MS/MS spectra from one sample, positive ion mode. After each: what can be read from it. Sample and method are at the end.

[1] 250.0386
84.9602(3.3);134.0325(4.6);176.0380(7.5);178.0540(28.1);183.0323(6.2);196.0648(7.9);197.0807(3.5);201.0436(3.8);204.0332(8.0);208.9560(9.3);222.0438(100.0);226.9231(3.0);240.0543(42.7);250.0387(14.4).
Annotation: Probably not a sample metabolite as such: calcium adduct ion, CaC10H12NO4+. tR 1.5 min.

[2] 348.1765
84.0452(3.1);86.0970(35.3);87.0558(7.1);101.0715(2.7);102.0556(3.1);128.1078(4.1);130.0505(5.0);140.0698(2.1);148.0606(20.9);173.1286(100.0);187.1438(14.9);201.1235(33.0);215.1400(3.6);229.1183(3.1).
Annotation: C14H26N3O7+; most likely C14H25N3O7 as [M+H]+. No structure assigned. Class: Polypeptides. tR 1.5 min.
Fragment ions: 201.1235 C9H17N2O3+; 187.1438 C9H19N2O2+; 173.1286 C8H17N2O2+; 148.0606 C5H10NO4+; 130.0505 C5H8NO3+; 128.1078 C7H14NO+; 87.0558 C3H7N2O+; 86.0970 C5H12N+
Candidates for C14H25N3O7 [M+H]+, with the chance of each: Leu-Ser-Glu, CC(C)CC(N)C(=O)NC(CO)C(=O)NC(CCC(=O)O)C(=O)O, p=0.17; none of these, p=0.83

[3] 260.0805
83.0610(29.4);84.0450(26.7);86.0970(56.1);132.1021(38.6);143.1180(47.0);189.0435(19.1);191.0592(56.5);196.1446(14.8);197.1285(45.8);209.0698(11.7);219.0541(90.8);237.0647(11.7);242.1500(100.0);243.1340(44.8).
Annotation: Fragments with one fitting formula: 143.1180 C7H15N2O+, 132.1021 C6H14NO2+, 86.0970 C5H12N+, 84.0450 C4H6NO+, 83.0610 C4H7N2+. Possible markers: 86.0970 (leucine or isoleucine immonium), 84.0450 (glutamate or glutamine fragment). tR 1.9 min.

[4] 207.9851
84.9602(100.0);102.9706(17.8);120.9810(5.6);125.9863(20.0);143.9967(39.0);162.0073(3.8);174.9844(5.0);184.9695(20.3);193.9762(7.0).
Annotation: Likely inorganic or metal-containing ion. tR 0.6 min.

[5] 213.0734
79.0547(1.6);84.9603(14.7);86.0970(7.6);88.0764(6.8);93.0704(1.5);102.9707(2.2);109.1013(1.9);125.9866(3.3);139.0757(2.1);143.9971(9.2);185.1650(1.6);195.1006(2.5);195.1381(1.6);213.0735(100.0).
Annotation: No annotation. tR 2.1 min.

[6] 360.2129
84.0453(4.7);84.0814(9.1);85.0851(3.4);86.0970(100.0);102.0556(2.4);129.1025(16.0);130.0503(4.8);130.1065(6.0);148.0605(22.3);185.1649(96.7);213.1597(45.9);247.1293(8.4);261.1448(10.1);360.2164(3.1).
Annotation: [M+H]+ of C16H29N3O6; a weak lead is Ile-Val-Glu, CCC(C)C(N)C(=O)NC(C(=O)NC(CCC(=O)O)C(=O)O)C(C)C or something close to it. Class: Polypeptides. tR 2.1 min.
Fragment ions: 360.2164 precursor; 261.1448 C11H21N2O5+ loss of C5H9NO; 247.1293 C10H19N2O5+; 213.1597 C11H21N2O2+; 185.1649 C10H21N2O+; 148.0605 C5H10NO4+; 130.0503 C5H8NO3+; 129.1025 C6H13N2O+; 86.0970 C5H12N+; 84.0814 C5H10N+; 84.0453 C4H6NO+
Candidates for C16H29N3O6 [M+H]+, with the chance of each: Leu-Val-Glu, CC(C)CC(N)C(=O)NC(C(=O)NC(CCC(=O)O)C(=O)O)C(C)C, p=0.18; Ile-Val-Glu, CCC(C)C(N)C(=O)NC(C(=O)NC(CCC(=O)O)C(=O)O)C(C)C, p=0.09; Val-Leu-Glu, CC(C)CC(NC(=O)C(N)C(C)C)C(=O)NC(CCC(=O)O)C(=O)O, p=0.04; none of these, p=0.69

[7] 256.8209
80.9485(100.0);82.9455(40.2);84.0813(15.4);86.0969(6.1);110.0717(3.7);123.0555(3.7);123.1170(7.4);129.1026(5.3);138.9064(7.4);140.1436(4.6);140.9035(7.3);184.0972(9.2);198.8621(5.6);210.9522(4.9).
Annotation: Likely inorganic or metal-containing ion. tR 0.7 min.

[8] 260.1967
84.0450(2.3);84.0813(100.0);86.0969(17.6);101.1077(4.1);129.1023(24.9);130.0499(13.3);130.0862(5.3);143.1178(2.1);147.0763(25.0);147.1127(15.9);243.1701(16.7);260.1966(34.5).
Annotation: [M+H]+ of C12H25N3O3; a weak lead is H-Lys-Leu-OH, CC(C)CC(NC(=O)C(N)CCCCN)C(=O)O or something close to it. Class: Carboxylic acids and derivatives. tR 0.9 min.
Fragment ions: 260.1966 precursor; 243.1701 C12H23N2O3+ loss of NH3; 147.1127 C6H15N2O2+; 147.0763 C5H11N2O3+; 130.0862 C6H12NO2+; 130.0499 C5H8NO3+; 129.1023 C6H13N2O+; 101.1077 C5H13N2+; 86.0969 C5H12N+; 84.0813 C5H10N+
Candidates for C12H25N3O3 [M+H]+, with the chance of each: H-Lys-Leu-OH, CC(C)CC(NC(=O)C(N)CCCCN)C(=O)O, p=0.56; Lysyl-Isoleucine, CCC(C)C(NC(=O)C(N)CCCCN)C(=O)O, p=0.04; none of these, p=0.40

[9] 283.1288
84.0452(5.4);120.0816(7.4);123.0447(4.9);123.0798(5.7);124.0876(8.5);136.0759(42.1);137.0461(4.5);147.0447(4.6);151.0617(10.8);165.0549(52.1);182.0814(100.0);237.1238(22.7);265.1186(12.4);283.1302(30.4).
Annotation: [M+H]+ of C13H18N2O5; a weak lead is Thr-Tyr, CC(O)C(N)C(=O)NC(Cc1ccc(O)cc1)C(=O)O or something close to it. Class: Carboxylic acids and derivatives. tR 1.4 min.
Fragment ions: 283.1302 precursor; 265.1186 C13H17N2O4+ loss of H2O; 237.1238 C12H17N2O3+ loss of CH2O2; 182.0814 C9H12NO3+; 165.0549 C9H9O3+; 147.0447 C9H7O2+; 136.0759 C8H10NO+; 123.0798 C8H11O+; 123.0447 C7H7O2+; 120.0816 C8H10N+; 84.0452 C4H6NO+
Candidates for C13H18N2O5 [M+H]+, with the chance of each: Thr-Tyr, CC(O)C(N)C(=O)NC(Cc1ccc(O)cc1)C(=O)O, p=0.66; none of these, p=0.34

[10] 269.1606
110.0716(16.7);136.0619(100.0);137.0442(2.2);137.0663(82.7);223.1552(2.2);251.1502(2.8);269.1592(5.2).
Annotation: Fragments with one fitting formula: 110.0716 C5H8N3+. Possible markers: 110.0716 (histidine immonium). tR 1.0 min.

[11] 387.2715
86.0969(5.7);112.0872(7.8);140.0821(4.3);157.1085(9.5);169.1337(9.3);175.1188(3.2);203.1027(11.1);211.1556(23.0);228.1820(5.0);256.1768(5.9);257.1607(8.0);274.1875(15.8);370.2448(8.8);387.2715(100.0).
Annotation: [M+H]+ of C17H34N6O4; a weak lead is isoleucylvalylarginine, CCC(C)C(N)C(=O)NC(C(=O)NC(CCCN=C(N)N)C(=O)O)C(C)C or something close to it. Class: Polypeptides. tR 2.3 min.
Fragment ions: 387.2715 precursor; 370.2448 C17H32N5O4+ loss of NH3; 274.1875 C11H24N5O3+; 257.1607 C11H21N4O3+; 256.1768 C11H22N5O2+; 228.1820 C10H22N5O+; 211.1556 C10H19N4O+; 203.1027 C8H15N2O4+; 175.1188 C6H15N4O2+; 169.1337 C9H17N2O+; 157.1085 C6H13N4O+; 140.0821 C6H10N3O+; 112.0872 C5H10N3+; 86.0969 C5H12N+

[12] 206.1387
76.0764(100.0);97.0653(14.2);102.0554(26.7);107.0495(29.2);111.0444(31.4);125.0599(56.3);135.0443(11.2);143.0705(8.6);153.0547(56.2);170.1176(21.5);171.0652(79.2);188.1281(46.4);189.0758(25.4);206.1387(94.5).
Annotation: [M+H]+ of C9H19NO4; a weak lead is Dexpanthenol, CC(C)(CO)C(O)C(=O)NCCCO or something close to it. tR 1.5 min.
Fragment ions: 206.1387 precursor; 188.1281 C9H18NO3+ loss of H2O; 170.1176 C9H16NO2+ loss of 2 H2O; 143.0705 C7H11O3+ loss of C2H9NO; 125.0599 C7H9O2+ loss of C2H11NO2; 111.0444 C6H7O2+ loss of C3H13NO2; 107.0495 C7H7O+ loss of C2H13NO3; 102.0554 C4H8NO2+; 97.0653 C6H9O+; 76.0764 C3H10NO+
Candidates for C9H19NO4 [M+H]+, with the chance of each: Dexpanthenol, CC(C)(CO)C(O)C(=O)NCCCO, p=0.25; CC(O)CNC(=O)C(O)C(C)(C)CO (in silico), p=0.03; none of these, p=0.72

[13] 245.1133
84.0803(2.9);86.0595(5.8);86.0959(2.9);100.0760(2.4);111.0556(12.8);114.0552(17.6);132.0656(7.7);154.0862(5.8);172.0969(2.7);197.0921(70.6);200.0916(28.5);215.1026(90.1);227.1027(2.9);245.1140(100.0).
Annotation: Tentative composition C10H17N2O5+. A better scan would help confirm this. tR 0.7 min.
Fragment ions: 245.1140 precursor; 215.1026 C9H15N2O4+ loss of CH2O; 200.0916 C9H14NO4+ loss of CH3NO; 197.0921 C9H13N2O3+ loss of CH4O2; 154.0862 C8H12NO2+ loss of C2H5NO3; 132.0656 C5H10NO3+; 114.0552 C5H8NO2+; 111.0556 C5H7N2O+; 86.0595 C4H8NO+

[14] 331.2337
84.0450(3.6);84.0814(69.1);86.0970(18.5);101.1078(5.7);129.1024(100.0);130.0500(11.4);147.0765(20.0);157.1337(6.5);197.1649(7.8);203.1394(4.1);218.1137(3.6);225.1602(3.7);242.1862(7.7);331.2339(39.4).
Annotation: [M+H]+ of C15H30N4O4; a weak lead is Lys-Ala-Leu, CC(C)CC(NC(=O)C(C)NC(=O)C(N)CCCCN)C(=O)O or something close to it. Class: Polypeptides. tR 1.0 min.
Fragment ions: 331.2339 precursor; 242.1862 C12H24N3O2+ loss of C3H7NO2; 203.1394 C9H19N2O3+; 197.1649 C11H21N2O+; 157.1337 C8H17N2O+; 147.0765 C5H11N2O3+; 130.0500 C5H8NO3+; 129.1024 C6H13N2O+; 101.1078 C5H13N2+; 86.0970 C5H12N+; 84.0814 C5H10N+
Candidates for C15H30N4O4 [M+H]+, with the chance of each: Lys-Ala-Ile, CCC(C)C(NC(=O)C(C)NC(=O)C(N)CCCCN)C(=O)O, p=0.30; Lys-Ala-Leu, CC(C)CC(NC(=O)C(C)NC(=O)C(N)CCCCN)C(=O)O, p=0.12; Lys-Ile-Ala, CCC(C)C(NC(=O)C(N)CCCCN)C(=O)NC(C)C(=O)O, p=0.05; none of these, p=0.53

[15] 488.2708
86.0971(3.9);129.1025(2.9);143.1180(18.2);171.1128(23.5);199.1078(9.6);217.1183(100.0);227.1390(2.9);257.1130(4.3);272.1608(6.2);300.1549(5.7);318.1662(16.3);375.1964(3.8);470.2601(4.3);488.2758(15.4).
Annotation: C21H38N5O8+; most likely C21H37N5O8 as [M+H]+. No structure assigned. tR 2.0 min.
Fragment ions: 488.2758 precursor; 318.1662 C13H24N3O6+; 272.1608 C12H22N3O4+; 257.1130 C11H17N2O5+; 217.1183 C9H17N2O4+; 199.1078 C9H15N2O3+; 171.1128 C8H15N2O2+; 143.1180 C7H15N2O+
Candidates for C21H37N5O8 [M+H]+, with the chance of each: CC(=O)NCCCCC(N)C(=O)NC(C(=O)N1CCCC1C(=O)NC(C(=O)O)C(C)O)C(C)O (in silico), p=0.08; CNCCCCC(N)C(=O)NC(CCC(=O)O)C(=O)N1CCCC1C(=O)NC(C(=O)O)C(C)O (in silico), p=0.05; none of these, p=0.87

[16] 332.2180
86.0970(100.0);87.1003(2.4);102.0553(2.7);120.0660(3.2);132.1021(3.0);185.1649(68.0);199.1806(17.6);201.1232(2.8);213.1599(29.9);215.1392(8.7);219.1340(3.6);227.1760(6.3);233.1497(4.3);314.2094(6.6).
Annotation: [M+H]+ of C15H29N3O5; a weak lead is Leu-Val-Thr, CC(C)CC(N)C(=O)NC(C(=O)NC(C(=O)O)C(C)O)C(C)C or something close to it. Class: Polypeptides. tR 2.3 min.
Fragment ions: 233.1497 C10H21N2O4+ loss of C5H9NO; 227.1760 C12H23N2O2+; 215.1392 C10H19N2O3+; 213.1599 C11H21N2O2+; 199.1806 C11H23N2O+; 185.1649 C10H21N2O+; 86.0970 C5H12N+
Candidates for C15H29N3O5 [M+H]+, with the chance of each: Leu-Val-Thr, CC(C)CC(N)C(=O)NC(C(=O)NC(C(=O)O)C(C)O)C(C)C, p=0.09; Val-Leu-Thr, CC(C)CC(NC(=O)C(N)C(C)C)C(=O)NC(C(=O)O)C(C)O, p=0.05; Ile-Val-Thr, CCC(C)C(N)C(=O)NC(C(=O)NC(C(=O)O)C(C)O)C(C)C, p=0.04; none of these, p=0.82

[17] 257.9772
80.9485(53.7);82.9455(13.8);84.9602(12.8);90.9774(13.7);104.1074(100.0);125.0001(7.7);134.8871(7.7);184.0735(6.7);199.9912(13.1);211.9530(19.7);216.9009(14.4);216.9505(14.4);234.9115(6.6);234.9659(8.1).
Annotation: No confident match or formula. tR 0.6 min.

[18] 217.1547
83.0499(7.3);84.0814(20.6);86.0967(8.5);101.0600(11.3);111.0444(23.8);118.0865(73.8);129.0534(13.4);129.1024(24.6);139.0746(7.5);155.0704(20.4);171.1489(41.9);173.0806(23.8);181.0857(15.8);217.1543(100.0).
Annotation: C10H21N2O3+; most likely C10H20N2O3 as [M+H]+. No structure assigned. Class: Carboxylic acids and derivatives. tR 1.1 min.
Fragment ions: 217.1543 precursor; 171.1489 C9H19N2O+ loss of CH2O2; 129.1024 C6H13N2O+ loss of C4H8O2; 118.0865 C5H12NO2+ loss of C5H9NO; 111.0444 C6H7O2+; 101.0600 C5H9O2+; 86.0967 C5H12N+; 84.0814 C5H10N+; 83.0499 C5H7O+

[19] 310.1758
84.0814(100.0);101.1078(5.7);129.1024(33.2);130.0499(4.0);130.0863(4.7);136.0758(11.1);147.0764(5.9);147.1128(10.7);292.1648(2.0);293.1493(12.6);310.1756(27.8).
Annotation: [M+H]+ of C15H23N3O4; a weak lead is H-Lys-Tyr-OH, NCCCCC(N)C(=O)NC(Cc1ccc(O)cc1)C(=O)O or something close to it. Class: Carboxylic acids and derivatives. tR 0.9 min.
Fragment ions: 310.1756 precursor; 293.1493 C15H21N2O4+ loss of NH3; 147.1128 C6H15N2O2+; 147.0764 C5H11N2O3+; 136.0758 C8H10NO+; 130.0863 C6H12NO2+; 129.1024 C6H13N2O+; 101.1078 C5H13N2+; 84.0814 C5H10N+
Candidates for C15H23N3O4 [M+H]+, with the chance of each: H-Lys-Tyr-OH, NCCCCC(N)C(=O)NC(Cc1ccc(O)cc1)C(=O)O, p=0.57; tyrosyllysine, NCCCCC(NC(=O)C(N)Cc1ccc(O)cc1)C(=O)O, p=0.07; none of these, p=0.36

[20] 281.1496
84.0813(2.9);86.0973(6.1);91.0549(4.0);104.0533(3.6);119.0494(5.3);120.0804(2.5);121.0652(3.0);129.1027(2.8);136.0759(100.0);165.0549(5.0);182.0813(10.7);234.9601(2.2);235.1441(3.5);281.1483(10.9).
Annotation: C14H21N2O4+; most likely C14H20N2O4 as [M+H]+. No structure assigned. Class: Carboxylic acids and derivatives. tR 2.1 min.
Fragment ions: 281.1483 precursor; 182.0813 C9H12NO3+ loss of C5H9NO; 165.0549 C9H9O3+; 136.0759 C8H10NO+; 119.0494 C8H7O+; 91.0549 C7H7+; 86.0973 C5H12N+
Candidates for C14H20N2O4 [M+H]+, with the chance of each: Val-Tyr, CC(C)C(N)C(=O)NC(Cc1ccc(O)cc1)C(=O)O, p=0.13; 2-(5-aminopentanoylamino)-3-(4-hydroxyphenyl)propanoic acid, NCCCCC(=O)NC(Cc1ccc(O)cc1)C(=O)O, p=0.09; Tyrosyl-Valine, CC(C)C(NC(=O)C(N)Cc1ccc(O)cc1)C(=O)O, p=0.06; none of these, p=0.72

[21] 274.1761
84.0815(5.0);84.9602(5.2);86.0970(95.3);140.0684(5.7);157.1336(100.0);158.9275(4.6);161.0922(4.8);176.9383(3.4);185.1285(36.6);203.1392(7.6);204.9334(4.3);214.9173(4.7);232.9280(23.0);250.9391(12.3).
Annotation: C12H24N3O4+; most likely C12H23N3O4 as [M+H]+. No structure assigned. Class: Polypeptides. tR 1.9 min.
Fragment ions: 203.1392 C9H19N2O3+ loss of C3H5NO; 185.1285 C9H17N2O2+ loss of C3H7NO2; 161.0922 C6H13N2O3+; 157.1336 C8H17N2O+; 86.0970 C5H12N+; 84.0815 C5H10N+
Candidates for C12H23N3O4 [M+H]+, with the chance of each: Leu-Ala-Ala, CC(C)CC(N)C(=O)NC(C)C(=O)NC(C)C(=O)O, p=0.27; Ile-Ala-Ala, CCC(C)C(N)C(=O)NC(C)C(=O)NC(C)C(=O)O, p=0.11; Ala-Ile-Ala, CCC(C)C(NC(=O)C(C)N)C(=O)NC(C)C(=O)O, p=0.06; Ala-Leu-Ala, CC(C)CC(NC(=O)C(C)N)C(=O)NC(C)C(=O)O, p=0.04; none of these, p=0.52

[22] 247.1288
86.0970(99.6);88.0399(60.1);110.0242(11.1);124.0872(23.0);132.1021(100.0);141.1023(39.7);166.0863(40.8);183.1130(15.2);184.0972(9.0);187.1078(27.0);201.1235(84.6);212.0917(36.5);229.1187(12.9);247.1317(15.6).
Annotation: C10H19N2O5+; most likely C10H18N2O5 as [M+H]+. No structure assigned. Class: Carboxylic acids and derivatives. tR 2.0 min.
Fragment ions: 247.1317 precursor; 229.1187 C10H17N2O4+ loss of H2O; 212.0917 C10H14NO4+ loss of H2O + NH3; 201.1235 C9H17N2O3+ loss of CH2O2; 187.1078 C8H15N2O3+ loss of C2H4O2; 184.0972 C9H14NO3+ loss of CH5NO2; 183.1130 C9H15N2O2+ loss of CH2O2 + H2O; 166.0863 C9H12NO2+ loss of CH7NO3; 141.1023 C7H13N2O+; 132.1021 C6H14NO2+; 110.0242 C5H4NO2+; 88.0399 C3H6NO2+; 86.0970 C5H12N+
Candidates for C10H18N2O5 [M+H]+, with the chance of each: aspartylleucine, CC(C)CC(NC(=O)C(N)CC(=O)O)C(=O)O, p=0.30; Asp-Ile, CCC(C)C(NC(=O)C(N)CC(=O)O)C(=O)O, p=0.23; none of these, p=0.47

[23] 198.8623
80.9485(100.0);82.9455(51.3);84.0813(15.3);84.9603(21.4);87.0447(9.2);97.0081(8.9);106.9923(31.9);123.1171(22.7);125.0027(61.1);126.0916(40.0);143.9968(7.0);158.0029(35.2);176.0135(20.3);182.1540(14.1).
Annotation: Likely inorganic or metal-containing ion. A better scan would help confirm this. tR 0.7 min.

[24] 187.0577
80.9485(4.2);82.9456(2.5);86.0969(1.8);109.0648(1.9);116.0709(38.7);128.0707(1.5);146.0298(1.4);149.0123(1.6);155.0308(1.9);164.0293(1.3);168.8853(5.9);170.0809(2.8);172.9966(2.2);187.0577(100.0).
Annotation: Tentative composition C6H12NaO5+. This spectrum alone may not be enough to confirm it. tR 0.7 min.

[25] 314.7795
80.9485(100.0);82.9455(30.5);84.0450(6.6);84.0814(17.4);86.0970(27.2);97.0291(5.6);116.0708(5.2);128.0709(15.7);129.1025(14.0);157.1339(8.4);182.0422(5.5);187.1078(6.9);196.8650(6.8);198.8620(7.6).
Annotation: Fragments with one fitting formula: 97.0291 C5H5O2+, 86.0970 C5H12N+, 84.0814 C5H10N+, 84.0450 C4H6NO+. Possible markers: 86.0970 (leucine or isoleucine immonium), 84.0814 (lysine or pipecolate immonium). tR 0.7 min.

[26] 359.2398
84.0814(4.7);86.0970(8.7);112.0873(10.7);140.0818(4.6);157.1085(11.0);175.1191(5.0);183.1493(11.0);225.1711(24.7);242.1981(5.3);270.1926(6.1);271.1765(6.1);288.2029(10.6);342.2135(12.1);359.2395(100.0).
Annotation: C15H31N6O4+; most likely C15H30N6O4 as [M+H]+. No structure assigned. tR 1.0 min.
Fragment ions: 359.2395 precursor; 342.2135 C15H28N5O4+ loss of NH3; 288.2029 C12H26N5O3+ loss of C3H5NO; 271.1765 C12H23N4O3+ loss of C3H8N2O; 270.1926 C12H24N5O2+ loss of C3H7NO2; 242.1981 C11H24N5O+; 225.1711 C11H21N4O+; 183.1493 C10H19N2O+; 175.1191 C6H15N4O2+; 157.1085 C6H13N4O+; 140.0818 C6H10N3O+; 112.0873 C5H10N3+; 86.0970 C5H12N+; 84.0814 C5H10N+
Candidates for C15H30N6O4 [M+H]+, with the chance of each: Arg-Leu-Ala, CC(C)CC(NC(=O)C(N)CCCN=C(N)N)C(=O)NC(C)C(=O)O, p=0.16; Arg-Ile-Ala, CCC(C)C(NC(=O)C(N)CCCN=C(N)N)C(=O)NC(C)C(=O)O, p=0.09; none of these, p=0.75

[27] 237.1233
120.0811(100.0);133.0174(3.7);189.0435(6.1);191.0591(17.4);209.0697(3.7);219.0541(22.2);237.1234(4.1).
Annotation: C12H17N2O3+; most likely C12H16N2O3 as [M+H]+. No structure assigned. Class: Carboxylic acids and derivatives. tR 1.9 min.
Fragment ions: 237.1234 precursor; 120.0811 C8H10N+

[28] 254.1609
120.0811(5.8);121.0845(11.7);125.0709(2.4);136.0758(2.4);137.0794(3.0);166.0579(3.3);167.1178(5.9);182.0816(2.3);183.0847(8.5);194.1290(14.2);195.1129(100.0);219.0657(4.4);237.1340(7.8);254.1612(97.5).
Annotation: [M+H]+ of C11H19N5O2; a weak lead is Verpacamide A, NC(N)=NCCCC1NC(=O)C2CCCN2C1=O or something close to it. Class: Carboxylic acids and derivatives. tR 1.1 min.
Fragment ions: 254.1612 precursor; 195.1129 C10H15N2O2+ loss of CH5N3; 194.1290 C10H16N3O+ loss of CH4N2O; 167.1178 C9H15N2O+ loss of C2H5N3O; 120.0811 C8H10N+
Candidates for C11H19N5O2 [M+H]+, with the chance of each: Verpacamide A, NC(N)=NCCCC1NC(=O)C2CCCN2C1=O, p=0.58; none of these, p=0.42

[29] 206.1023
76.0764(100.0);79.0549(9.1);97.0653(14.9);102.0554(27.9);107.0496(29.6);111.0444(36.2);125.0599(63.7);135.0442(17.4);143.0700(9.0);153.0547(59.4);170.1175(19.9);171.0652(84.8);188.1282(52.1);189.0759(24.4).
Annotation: Tentative composition C8H16NO5+. tR 1.5 min.
Fragment ions: 189.0759 C8H13O5+ loss of NH3; 171.0652 C8H11O4+ loss of H2O + NH3; 153.0547 C8H9O3+ loss of 2 H2O + NH3; 143.0700 C7H11O3+ loss of CH5NO2; 135.0442 C8H7O2+ loss of H9NO3; 125.0599 C7H9O2+ loss of CH7NO3; 111.0444 C6H7O2+ loss of C2H9NO3; 107.0496 C7H7O+ loss of CH9NO4; 97.0653 C6H9O+; 79.0549 C6H7+

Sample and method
Organism: Pseudo-nitzschia australis
Mass spectrometer: Q Exactive
Study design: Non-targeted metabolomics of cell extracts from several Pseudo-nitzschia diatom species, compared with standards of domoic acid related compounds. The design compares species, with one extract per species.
Material: cell extract
Method: Q Exactive, positive mode, top5 DDA
Extract: 20% methanol
Dataset: Pseudonitzschia Cell Extracts 191228
